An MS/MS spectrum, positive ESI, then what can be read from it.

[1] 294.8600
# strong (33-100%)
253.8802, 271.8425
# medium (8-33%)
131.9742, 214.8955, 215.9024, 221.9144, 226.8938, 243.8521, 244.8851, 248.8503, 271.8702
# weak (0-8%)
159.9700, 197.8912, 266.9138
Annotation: Reads as inorganic or metal-containing ion. It comes off at 12.3 min.

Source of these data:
Sample origin: Homo sapiens
Mass spectrometer: Q Exactive
Time: 10:00 h
Extract: 80% methanol
Material: saliva
Title: SEED - Saliva Dataset
